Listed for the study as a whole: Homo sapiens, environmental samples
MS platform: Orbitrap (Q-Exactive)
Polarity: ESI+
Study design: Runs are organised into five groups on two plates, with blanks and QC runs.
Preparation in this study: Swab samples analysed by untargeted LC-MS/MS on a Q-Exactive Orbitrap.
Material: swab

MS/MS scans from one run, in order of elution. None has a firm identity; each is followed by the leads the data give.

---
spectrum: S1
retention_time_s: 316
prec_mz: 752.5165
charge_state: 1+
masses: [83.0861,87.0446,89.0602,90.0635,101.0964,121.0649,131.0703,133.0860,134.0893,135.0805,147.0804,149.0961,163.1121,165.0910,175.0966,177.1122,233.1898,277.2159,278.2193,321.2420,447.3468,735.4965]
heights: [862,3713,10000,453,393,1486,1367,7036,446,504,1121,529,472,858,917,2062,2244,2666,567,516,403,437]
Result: Tentatively CC(C)(C)CC(C)(C)c1ccc(OCCOCCOCCOCCOCCOCCOCCOCCOCCOCCOCCOCCO)cc1 (C38H70O13, [M+NH4]+). Likely class: Benzene and substituted derivatives. (p = 0.58).
Ranked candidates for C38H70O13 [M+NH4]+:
CC(C)(C)CC(C)(C)c1ccc(OCCOCCOCCOCCOCCOCCOCCOCCOCCOCCOCCOCCO)cc1 (58%)
CCCCCCCCc1ccc(OCCOCCOCCOCCOCCOCCOCCOCCOCCOCCOCCOCCO)cc1 (8%)
something else (34%)
Fragment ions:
321.2420 C20H33O3+
277.2159 C18H29O2+
233.1898 C16H25O+
177.1122 C8H17O4+
175.0966 C8H15O4+
165.0910 C10H13O2+
163.1121 C11H15O+
149.0961 C10H13O+
147.0804 C10H11O+
135.0805 C9H11O+
131.0703 C6H11O3+
121.0649 C8H9O+
89.0602 C4H9O2+
87.0446 C4H7O2+
83.0861 C6H11+

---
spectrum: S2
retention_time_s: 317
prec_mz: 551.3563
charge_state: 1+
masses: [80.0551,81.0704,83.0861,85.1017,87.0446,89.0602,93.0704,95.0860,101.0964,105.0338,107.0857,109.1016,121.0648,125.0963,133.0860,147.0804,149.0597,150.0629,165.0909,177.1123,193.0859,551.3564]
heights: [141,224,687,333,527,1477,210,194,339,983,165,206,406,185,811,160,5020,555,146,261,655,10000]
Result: C29H52NaO8+; most likely C29H52O8 as [M+Na]+. No structure assigned. This scan alone may not settle the call. (p = 0.71).
Ranked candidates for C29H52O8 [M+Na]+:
CCCCCCC(C)(C)c1ccc(OCCOCCOCCOCCOCCOCCOCCO)cc1 (31%)
CCC(C)(C)CC(C)(C)c1ccc(OCCOCCOCCOCCOCCOCCOCCO)cc1 (in silico) (3%)
something else (66%)
Fragment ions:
551.3564 C29H52NaO8+ precursor
193.0859 C11H13O3+
149.0597 C9H9O2+
121.0648 C8H9O+
109.1016 C8H13+
105.0338 C7H5O+
101.0964 C6H13O+
93.0704 C7H9+
87.0446 C4H7O2+
85.1017 C6H13+
83.0861 C6H11+
81.0704 C6H9+

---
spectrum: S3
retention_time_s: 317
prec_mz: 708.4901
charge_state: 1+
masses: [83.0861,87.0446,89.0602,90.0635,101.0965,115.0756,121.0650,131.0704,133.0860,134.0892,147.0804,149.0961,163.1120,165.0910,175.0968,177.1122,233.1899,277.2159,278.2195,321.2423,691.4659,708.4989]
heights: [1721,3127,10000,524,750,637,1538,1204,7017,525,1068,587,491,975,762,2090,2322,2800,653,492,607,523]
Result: Tentatively Octoxynol-11, CC(C)(C)CC(C)(C)c1ccc(OCCOCCOCCOCCOCCOCCOCCOCCOCCOCCOCCO)cc1 (C36H66O12, [M+NH4]+). (p = 0.57).
Ranked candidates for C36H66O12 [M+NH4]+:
Octoxynol-11, CC(C)(C)CC(C)(C)c1ccc(OCCOCCOCCOCCOCCOCCOCCOCCOCCOCCOCCO)cc1 (57%)
CCCCCCCCc1ccc(OCCOCCOCCOCCOCCOCCOCCOCCOCCOCCOCCO)cc1 (8%)
something else (35%)
Fragment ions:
691.4659 C36H67O12+ loss of NH3
321.2423 C20H33O3+
277.2159 C18H29O2+
233.1899 C16H25O+
177.1122 C8H17O4+
175.0968 C8H15O4+
165.0910 C10H13O2+
163.1120 C11H15O+
149.0961 C10H13O+
147.0804 C10H11O+
131.0704 C6H11O3+
121.0650 C8H9O+
115.0756 C6H11O2+
101.0965 C6H13O+
89.0602 C4H9O2+
87.0446 C4H7O2+
83.0861 C6H11+

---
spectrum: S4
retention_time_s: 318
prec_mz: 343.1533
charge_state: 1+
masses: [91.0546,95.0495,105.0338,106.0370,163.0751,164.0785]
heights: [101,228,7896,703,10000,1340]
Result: Tentatively Di(propylene glycol) dibenzoate, CC(COCC(C)OC(=O)c1ccccc1)OC(=O)c1ccccc1 (C20H22O5, [M+H]+). Likely class: Benzene and substituted derivatives. (p = 0.61).
Ranked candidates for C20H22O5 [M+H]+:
Di(propylene glycol) dibenzoate, CC(COCC(C)OC(=O)c1ccccc1)OC(=O)c1ccccc1 (61%)
2-(2-benzoyloxypropoxy)propyl benzoate, CC(COC(=O)c1ccccc1)OCC(C)OC(=O)c1ccccc1 (11%)
3-(3-benzoyloxypropoxy)propyl benzoate, O=C(OCCCOCCCOC(=O)c1ccccc1)c1ccccc1 (10%)
2-(1-benzoyloxypropan-2-yloxy)propyl benzoate, CC(COC(=O)c1ccccc1)OC(C)COC(=O)c1ccccc1 (9%)
something else (9%)
Fragment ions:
163.0751 C10H11O2+
105.0338 C7H5O+

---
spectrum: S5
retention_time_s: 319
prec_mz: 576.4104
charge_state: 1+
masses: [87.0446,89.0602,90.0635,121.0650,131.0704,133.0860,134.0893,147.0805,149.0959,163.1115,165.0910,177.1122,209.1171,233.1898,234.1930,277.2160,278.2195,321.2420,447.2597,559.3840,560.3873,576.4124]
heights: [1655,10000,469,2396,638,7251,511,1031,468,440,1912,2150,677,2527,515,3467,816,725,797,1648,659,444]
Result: Tentatively Anapoe-X-114, CC(C)(C)CC(C)(C)c1ccc(OCCOCCOCCOCCOCCOCCOCCOCCO)cc1 (C30H54O9, [M+NH4]+). (p = 0.52).
Ranked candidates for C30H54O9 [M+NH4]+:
Anapoe-X-114, CC(C)(C)CC(C)(C)c1ccc(OCCOCCOCCOCCOCCOCCOCCOCCO)cc1 (52%)
CCCCCCCCc1ccc(OCCOCCOCCOCCOCCOCCOCCOCCO)cc1 (11%)
something else (37%)
Fragment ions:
576.4124 C30H58NO9+ precursor
559.3840 C30H55O9+ loss of NH3
447.2597 C22H39O9+
277.2160 C18H29O2+
233.1898 C16H25O+
209.1171 C12H17O3+
177.1122 C8H17O4+
165.0910 C10H13O2+
163.1115 C11H15O+
149.0959 C10H13O+
147.0805 C10H11O+
131.0704 C6H11O3+
121.0650 C8H9O+
89.0602 C4H9O2+
87.0446 C4H7O2+

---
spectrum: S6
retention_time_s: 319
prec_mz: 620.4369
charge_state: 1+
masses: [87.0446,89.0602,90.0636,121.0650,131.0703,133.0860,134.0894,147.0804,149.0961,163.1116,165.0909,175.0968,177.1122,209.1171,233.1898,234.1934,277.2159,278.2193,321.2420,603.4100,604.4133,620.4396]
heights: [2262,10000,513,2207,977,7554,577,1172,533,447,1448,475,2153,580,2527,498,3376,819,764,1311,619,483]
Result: Tentatively Igepal CA, CC(C)(C)CC(C)(C)c1ccc(OCCOCCOCCOCCOCCOCCOCCOCCOCCO)cc1 (C32H58O10, [M+NH4]+). Likely class: Benzene and substituted derivatives. (p = 0.55).
Ranked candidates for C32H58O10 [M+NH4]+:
Igepal CA, CC(C)(C)CC(C)(C)c1ccc(OCCOCCOCCOCCOCCOCCOCCOCCOCCO)cc1 (55%)
CCCCCCCCc1ccc(OCCOCCOCCOCCOCCOCCOCCOCCOCCO)cc1 (13%)
something else (32%)
Fragment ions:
620.4396 C32H62NO10+ precursor
603.4100 C32H59O10+ loss of NH3
321.2420 C20H33O3+
277.2159 C18H29O2+
233.1898 C16H25O+
209.1171 C12H17O3+
177.1122 C8H17O4+
175.0968 C8H15O4+
165.0909 C10H13O2+
163.1116 C11H15O+
149.0961 C10H13O+
147.0804 C10H11O+
131.0703 C6H11O3+
121.0650 C8H9O+
89.0602 C4H9O2+
87.0446 C4H7O2+

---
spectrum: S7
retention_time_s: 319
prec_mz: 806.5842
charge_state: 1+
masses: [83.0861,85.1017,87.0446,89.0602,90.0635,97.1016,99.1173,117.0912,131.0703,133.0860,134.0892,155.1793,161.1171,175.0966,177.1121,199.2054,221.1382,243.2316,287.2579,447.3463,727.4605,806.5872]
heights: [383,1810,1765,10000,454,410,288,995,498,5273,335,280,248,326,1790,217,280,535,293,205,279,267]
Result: [M+NH4]+ of C39H80O15; a weak lead is CCCCCCCCCCCOCCOCCOCCOCCOCCOCCOCCOCCOCCOCCOCCOCCOCCOCCO or something close to it. (p = 0.51).
Ranked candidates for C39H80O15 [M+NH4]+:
CCCCCCCCCCCOCCOCCOCCOCCOCCOCCOCCOCCOCCOCCOCCOCCOCCOCCO (51%)
something else (49%)
Fragment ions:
806.5872 C39H84NO15+ precursor
243.2316 C15H31O2+
177.1121 C8H17O4+
131.0703 C6H11O3+
117.0912 C6H13O2+
97.1016 C7H13+
89.0602 C4H9O2+
87.0446 C4H7O2+
85.1017 C6H13+

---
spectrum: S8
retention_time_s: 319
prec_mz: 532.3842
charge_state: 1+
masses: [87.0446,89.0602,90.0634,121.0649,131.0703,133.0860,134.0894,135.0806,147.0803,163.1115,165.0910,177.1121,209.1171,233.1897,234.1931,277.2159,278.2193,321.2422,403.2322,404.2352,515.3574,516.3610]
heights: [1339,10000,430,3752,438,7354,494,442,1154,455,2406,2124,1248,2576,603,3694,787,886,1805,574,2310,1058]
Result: [M+NH4]+ of C28H50O8; a weak lead is CC(C)(C)CC(C)(C)c1ccc(OCCOCCOCCOCCOCCOCCOCCO)cc1 or something close to it. Likely class: Benzene and substituted derivatives. (p = 0.52).
Ranked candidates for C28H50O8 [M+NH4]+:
CC(C)(C)CC(C)(C)c1ccc(OCCOCCOCCOCCOCCOCCOCCO)cc1 (44%)
something else (56%)
Fragment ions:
515.3574 C28H51O8+ loss of NH3
403.2322 C20H35O8+
277.2159 C18H29O2+
233.1897 C16H25O+
209.1171 C12H17O3+
165.0910 C10H13O2+
163.1115 C11H15O+
147.0803 C10H11O+
135.0806 C9H11O+
131.0703 C6H11O3+
121.0649 C8H9O+
87.0446 C4H7O2+

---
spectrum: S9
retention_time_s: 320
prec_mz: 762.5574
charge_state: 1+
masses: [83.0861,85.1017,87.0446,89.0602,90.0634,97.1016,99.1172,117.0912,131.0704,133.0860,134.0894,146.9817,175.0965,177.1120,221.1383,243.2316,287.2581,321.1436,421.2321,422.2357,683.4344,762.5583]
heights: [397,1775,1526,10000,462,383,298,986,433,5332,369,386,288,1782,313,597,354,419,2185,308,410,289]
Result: C37H80NO14+; most likely C37H76O14 as [M+NH4]+. No structure assigned. Likely class: Organooxygen compounds. (p = 0.85).
Ranked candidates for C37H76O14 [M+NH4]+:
CCCCCCCCCCCOCCOCCOCCOCCOCCOCCOCCOCCOCCOCCOCCOCCOCCO (46%)
something else (54%)
Fragment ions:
762.5583 C37H80NO14+ precursor
243.2316 C15H31O2+
177.1120 C8H17O4+
131.0704 C6H11O3+
117.0912 C6H13O2+
89.0602 C4H9O2+
87.0446 C4H7O2+
85.1017 C6H13+

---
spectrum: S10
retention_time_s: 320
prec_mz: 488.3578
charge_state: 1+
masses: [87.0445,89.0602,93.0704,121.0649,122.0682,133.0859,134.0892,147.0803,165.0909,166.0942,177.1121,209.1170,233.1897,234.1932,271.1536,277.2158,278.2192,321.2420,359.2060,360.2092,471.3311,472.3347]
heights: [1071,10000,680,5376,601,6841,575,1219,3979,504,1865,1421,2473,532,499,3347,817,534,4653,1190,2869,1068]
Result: Tentatively CC(C)(C)CC(C)(C)c1ccc(OCCOCCOCCOCCOCCOCCO)cc1 (C26H46O7, [M+NH4]+). Likely class: Benzene and substituted derivatives. (p = 0.62).
Ranked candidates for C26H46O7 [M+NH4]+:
CC(C)(C)CC(C)(C)c1ccc(OCCOCCOCCOCCOCCOCCO)cc1 (62%)
something else (38%)
Fragment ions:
471.3311 C26H47O7+ loss of NH3
359.2060 C18H31O7+
271.1536 C14H23O5+
233.1897 C16H25O+
209.1170 C12H17O3+
165.0909 C10H13O2+
147.0803 C10H11O+
121.0649 C8H9O+
93.0704 C7H9+
87.0445 C4H7O2+

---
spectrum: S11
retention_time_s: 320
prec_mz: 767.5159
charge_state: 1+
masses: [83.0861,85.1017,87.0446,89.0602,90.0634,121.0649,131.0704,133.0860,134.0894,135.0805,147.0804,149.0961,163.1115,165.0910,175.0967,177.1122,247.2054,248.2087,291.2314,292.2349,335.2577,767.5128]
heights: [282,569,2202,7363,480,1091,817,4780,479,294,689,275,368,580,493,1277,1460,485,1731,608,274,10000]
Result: Small ions: 131.0704 C6H11O3+, 121.0649 C8H9O+, 89.0602 C4H9O2+, 87.0446 C4H7O2+, 85.1017 C6H13+. Commonly read as 89.0602 (polyethylene glycol unit), though other structures fit.

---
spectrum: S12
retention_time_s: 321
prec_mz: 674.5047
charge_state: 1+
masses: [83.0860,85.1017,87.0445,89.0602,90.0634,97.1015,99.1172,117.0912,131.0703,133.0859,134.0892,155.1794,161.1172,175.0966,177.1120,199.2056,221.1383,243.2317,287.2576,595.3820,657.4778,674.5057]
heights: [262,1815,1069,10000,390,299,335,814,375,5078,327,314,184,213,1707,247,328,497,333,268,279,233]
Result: [M+NH4]+ of C33H68O12; a weak lead is CCCCCCCCCCCOCCOCCOCCOCCOCCOCCOCCOCCOCCOCCOCCO or something close to it. Likely class: Organooxygen compounds. (p = 0.62).
Ranked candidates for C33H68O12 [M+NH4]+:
CCCCCCCCCCCOCCOCCOCCOCCOCCOCCOCCOCCOCCOCCOCCO (62%)
something else (38%)
Fragment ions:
674.5057 C33H72NO12+ precursor
243.2317 C15H31O2+
177.1120 C8H17O4+
117.0912 C6H13O2+
89.0602 C4H9O2+
87.0445 C4H7O2+
85.1017 C6H13+

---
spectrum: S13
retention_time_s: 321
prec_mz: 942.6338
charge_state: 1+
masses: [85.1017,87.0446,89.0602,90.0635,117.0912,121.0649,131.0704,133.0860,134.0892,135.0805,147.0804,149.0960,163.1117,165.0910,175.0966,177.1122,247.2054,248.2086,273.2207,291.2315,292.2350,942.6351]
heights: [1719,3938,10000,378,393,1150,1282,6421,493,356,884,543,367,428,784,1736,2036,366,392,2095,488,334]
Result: [M+NH4]+ of C47H88O17; a weak lead is CCCCCCCCCc1ccc(OCCOCCOCCOCCOCCOCCOCCOCCOCCOCCOCCOCCOCCOCCOCCOCCO)cc1 or something close to it. (p = 0.51).
Ranked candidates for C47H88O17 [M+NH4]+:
CCCCCCCCCc1ccc(OCCOCCOCCOCCOCCOCCOCCOCCOCCOCCOCCOCCOCCOCCOCCOCCO)cc1 (22%)
something else (78%)
Fragment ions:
942.6351 C47H92NO17+ precursor
291.2315 C19H31O2+
247.2054 C17H27O+
177.1122 C8H17O4+
175.0966 C8H15O4+
165.0910 C10H13O2+
149.0960 C10H13O+
147.0804 C10H11O+
131.0704 C6H11O3+
121.0649 C8H9O+
89.0602 C4H9O2+
87.0446 C4H7O2+
85.1017 C6H13+

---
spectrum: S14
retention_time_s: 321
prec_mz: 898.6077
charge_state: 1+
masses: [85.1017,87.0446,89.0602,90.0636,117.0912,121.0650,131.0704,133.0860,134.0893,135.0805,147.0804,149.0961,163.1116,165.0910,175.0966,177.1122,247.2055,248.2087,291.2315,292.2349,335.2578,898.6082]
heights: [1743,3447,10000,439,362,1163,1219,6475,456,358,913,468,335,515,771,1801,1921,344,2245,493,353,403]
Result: [M+NH4]+ of C45H84O16; a weak lead is CCCCCCCCCc1ccc(OCCOCCOCCOCCOCCOCCOCCOCCOCCOCCOCCOCCOCCOCCOCCO)cc1 or something close to it. (p = 0.52).
Ranked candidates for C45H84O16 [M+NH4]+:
CCCCCCCCCc1ccc(OCCOCCOCCOCCOCCOCCOCCOCCOCCOCCOCCOCCOCCOCCOCCO)cc1 (39%)
CCC(C)CCC(CC)c1ccc(OCCOCCOCCOCCOCCOCCOCCOCCOCCOCCOCCOCCOCCOCCOCCO)cc1 (4%)
something else (57%)
Fragment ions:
898.6082 C45H88NO16+ precursor
291.2315 C19H31O2+
247.2055 C17H27O+
177.1122 C8H17O4+
175.0966 C8H15O4+
165.0910 C10H13O2+
149.0961 C10H13O+
147.0804 C10H11O+
131.0704 C6H11O3+
121.0650 C8H9O+
89.0602 C4H9O2+
87.0446 C4H7O2+
85.1017 C6H13+

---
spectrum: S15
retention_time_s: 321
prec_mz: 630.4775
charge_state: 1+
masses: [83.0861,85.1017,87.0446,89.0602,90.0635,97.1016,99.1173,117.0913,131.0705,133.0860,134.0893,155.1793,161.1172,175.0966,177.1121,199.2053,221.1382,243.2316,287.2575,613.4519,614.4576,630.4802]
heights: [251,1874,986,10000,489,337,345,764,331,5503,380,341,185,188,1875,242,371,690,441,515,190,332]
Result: [M+NH4]+ of C31H64O11; a weak lead is CCCCCCCCCCCOCCOCCOCCOCCOCCOCCOCCOCCOCCOCCO or something close to it. Likely class: Organooxygen compounds. (p = 0.58).
Ranked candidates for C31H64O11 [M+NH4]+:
CCCCCCCCCCCOCCOCCOCCOCCOCCOCCOCCOCCOCCOCCO (58%)
something else (42%)
Fragment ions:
630.4802 C31H68NO11+ precursor
613.4519 C31H65O11+ loss of NH3
287.2575 C17H35O3+
243.2316 C15H31O2+
177.1121 C8H17O4+
117.0913 C6H13O2+
89.0602 C4H9O2+
87.0446 C4H7O2+
85.1017 C6H13+

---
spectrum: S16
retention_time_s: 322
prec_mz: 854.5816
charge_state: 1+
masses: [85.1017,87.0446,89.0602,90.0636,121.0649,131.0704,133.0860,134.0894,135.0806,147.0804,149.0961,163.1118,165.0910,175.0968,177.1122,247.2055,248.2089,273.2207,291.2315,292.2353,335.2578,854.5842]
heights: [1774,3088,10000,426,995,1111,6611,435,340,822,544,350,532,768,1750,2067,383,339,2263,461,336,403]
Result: [M+NH4]+ of C43H80O15; a weak lead is CCCCCCCCCc1ccc(OCCOCCOCCOCCOCCOCCOCCOCCOCCOCCOCCOCCOCCOCCO)cc1 or something close to it. Likely class: Phenol ethers. (p = 0.52).
Ranked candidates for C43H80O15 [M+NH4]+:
CCCCCCCCCc1ccc(OCCOCCOCCOCCOCCOCCOCCOCCOCCOCCOCCOCCOCCOCCO)cc1 (33%)
CCC(C)CCC(CC)c1ccc(OCCOCCOCCOCCOCCOCCOCCOCCOCCOCCOCCOCCOCCOCCO)cc1 (6%)
CCCCCCC(C)(C)c1ccc(OCCOCCOCCOCCOCCOCCOCCOCCOCCOCCOCCOCCOCCOCCO)cc1 (4%)
something else (57%)
Fragment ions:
854.5842 C43H84NO15+ precursor
291.2315 C19H31O2+
247.2055 C17H27O+
177.1122 C8H17O4+
175.0968 C8H15O4+
165.0910 C10H13O2+
149.0961 C10H13O+
147.0804 C10H11O+
131.0704 C6H11O3+
121.0649 C8H9O+
89.0602 C4H9O2+
87.0446 C4H7O2+
85.1017 C6H13+

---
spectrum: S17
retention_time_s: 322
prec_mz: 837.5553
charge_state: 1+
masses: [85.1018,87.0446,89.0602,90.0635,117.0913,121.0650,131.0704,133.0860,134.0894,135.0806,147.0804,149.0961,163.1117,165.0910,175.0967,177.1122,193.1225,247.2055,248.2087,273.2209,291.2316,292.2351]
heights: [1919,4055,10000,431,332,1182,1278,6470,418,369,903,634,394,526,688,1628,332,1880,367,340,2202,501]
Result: [M+H]+ of C43H80O15; a weak lead is CCCCCCCCCc1ccc(OCCOCCOCCOCCOCCOCCOCCOCCOCCOCCOCCOCCOCCOCCO)cc1 or something close to it. Likely class: Phenol ethers. (p = 0.51).
Ranked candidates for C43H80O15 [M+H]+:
CCCCCCCCCc1ccc(OCCOCCOCCOCCOCCOCCOCCOCCOCCOCCOCCOCCOCCOCCO)cc1 (42%)
CCC(C)CCC(CC)c1ccc(OCCOCCOCCOCCOCCOCCOCCOCCOCCOCCOCCOCCOCCOCCO)cc1 (3%)
something else (55%)
Fragment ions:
291.2316 C19H31O2+
247.2055 C17H27O+
177.1122 C8H17O4+
175.0967 C8H15O4+
165.0910 C10H13O2+
149.0961 C10H13O+
147.0804 C10H11O+
131.0704 C6H11O3+
121.0650 C8H9O+
89.0602 C4H9O2+
87.0446 C4H7O2+
85.1018 C6H13+

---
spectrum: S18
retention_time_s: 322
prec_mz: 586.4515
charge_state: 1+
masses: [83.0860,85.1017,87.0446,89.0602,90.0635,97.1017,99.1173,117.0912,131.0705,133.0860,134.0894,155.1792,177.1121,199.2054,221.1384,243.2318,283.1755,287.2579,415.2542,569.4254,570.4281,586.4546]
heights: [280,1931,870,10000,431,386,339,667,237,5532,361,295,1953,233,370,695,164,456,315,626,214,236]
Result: [M+NH4]+ of C29H60O10; a weak lead is CCCCCCCCCCCOCCOCCOCCOCCOCCOCCOCCOCCOCCO or something close to it. Likely class: Organooxygen compounds. (p = 0.60).
Ranked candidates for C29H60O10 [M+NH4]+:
CCCCCCCCCCCOCCOCCOCCOCCOCCOCCOCCOCCOCCO (60%)
something else (40%)
Fragment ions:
586.4546 C29H64NO10+ precursor
569.4254 C29H61O10+ loss of NH3
287.2579 C17H35O3+
243.2318 C15H31O2+
177.1121 C8H17O4+
117.0912 C6H13O2+
89.0602 C4H9O2+
87.0446 C4H7O2+
85.1017 C6H13+

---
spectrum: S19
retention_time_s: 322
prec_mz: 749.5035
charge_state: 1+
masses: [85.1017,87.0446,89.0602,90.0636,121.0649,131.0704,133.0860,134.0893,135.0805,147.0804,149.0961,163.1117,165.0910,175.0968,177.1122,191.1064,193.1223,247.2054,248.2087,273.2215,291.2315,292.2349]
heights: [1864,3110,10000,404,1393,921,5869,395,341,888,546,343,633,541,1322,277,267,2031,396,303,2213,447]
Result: [M+H]+ of C39H72O13; a weak lead is CCCCCCCCCc1ccc(OCCOCCOCCOCCOCCOCCOCCOCCOCCOCCOCCOCCO)cc1 or something close to it. Likely class: Phenol ethers. (p = 0.52).
Ranked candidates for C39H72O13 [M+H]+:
CCCCCCCCCc1ccc(OCCOCCOCCOCCOCCOCCOCCOCCOCCOCCOCCOCCO)cc1 (38%)
something else (62%)
Fragment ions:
291.2315 C19H31O2+
247.2054 C17H27O+
177.1122 C8H17O4+
175.0968 C8H15O4+
165.0910 C10H13O2+
149.0961 C10H13O+
147.0804 C10H11O+
131.0704 C6H11O3+
121.0649 C8H9O+
89.0602 C4H9O2+
87.0446 C4H7O2+
85.1017 C6H13+

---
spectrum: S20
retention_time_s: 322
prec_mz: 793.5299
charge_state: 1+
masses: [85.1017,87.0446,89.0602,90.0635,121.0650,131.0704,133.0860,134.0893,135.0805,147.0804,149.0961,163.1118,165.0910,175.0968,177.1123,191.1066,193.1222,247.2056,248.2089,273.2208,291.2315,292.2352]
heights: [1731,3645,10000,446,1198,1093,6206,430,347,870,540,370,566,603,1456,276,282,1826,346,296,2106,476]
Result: [M+H]+ of C41H76O14; a weak lead is CCCCCCCCCc1ccc(OCCOCCOCCOCCOCCOCCOCCOCCOCCOCCOCCOCCOCCO)cc1 or something close to it. Likely class: Phenol ethers. (p = 0.52).
Ranked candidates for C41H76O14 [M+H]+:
CCCCCCCCCc1ccc(OCCOCCOCCOCCOCCOCCOCCOCCOCCOCCOCCOCCOCCO)cc1 (31%)
CCC(C)CCC(CC)c1ccc(OCCOCCOCCOCCOCCOCCOCCOCCOCCOCCOCCOCCOCCO)cc1 (5%)
CCCCCCC(C)(C)c1ccc(OCCOCCOCCOCCOCCOCCOCCOCCOCCOCCOCCOCCOCCO)cc1 (3%)
something else (61%)
Fragment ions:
291.2315 C19H31O2+
247.2056 C17H27O+
177.1123 C8H17O4+
175.0968 C8H15O4+
165.0910 C10H13O2+
149.0961 C10H13O+
147.0804 C10H11O+
131.0704 C6H11O3+
121.0650 C8H9O+
89.0602 C4H9O2+
87.0446 C4H7O2+
85.1017 C6H13+

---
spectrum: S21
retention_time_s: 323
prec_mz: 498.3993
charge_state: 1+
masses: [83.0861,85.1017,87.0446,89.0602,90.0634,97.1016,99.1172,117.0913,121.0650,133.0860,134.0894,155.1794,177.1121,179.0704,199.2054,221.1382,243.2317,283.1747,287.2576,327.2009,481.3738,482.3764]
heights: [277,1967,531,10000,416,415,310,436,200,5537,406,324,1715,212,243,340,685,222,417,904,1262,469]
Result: [M+NH4]+ of C25H52O8; a weak lead is CCCCCCCCCCCOCCOCCOCCOCCOCCOCCOCCO or something close to it. Likely class: Organooxygen compounds. (p = 0.56).
Ranked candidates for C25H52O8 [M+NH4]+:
CCCCCCCCCCCOCCOCCOCCOCCOCCOCCOCCO (56%)
something else (44%)
Fragment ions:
481.3738 C25H53O8+ loss of NH3
327.2009 C14H31O8+
243.2317 C15H31O2+
177.1121 C8H17O4+
117.0913 C6H13O2+
97.1016 C7H13+
89.0602 C4H9O2+
87.0446 C4H7O2+
85.1017 C6H13+

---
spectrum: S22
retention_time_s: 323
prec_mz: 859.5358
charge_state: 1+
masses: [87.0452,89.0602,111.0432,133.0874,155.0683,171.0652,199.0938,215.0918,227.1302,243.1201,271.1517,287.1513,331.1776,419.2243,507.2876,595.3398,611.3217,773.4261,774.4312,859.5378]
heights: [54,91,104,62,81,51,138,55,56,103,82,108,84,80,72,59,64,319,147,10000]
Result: Tentative composition C43H80NaO15+. Another ion of the same compound would help confirm this.
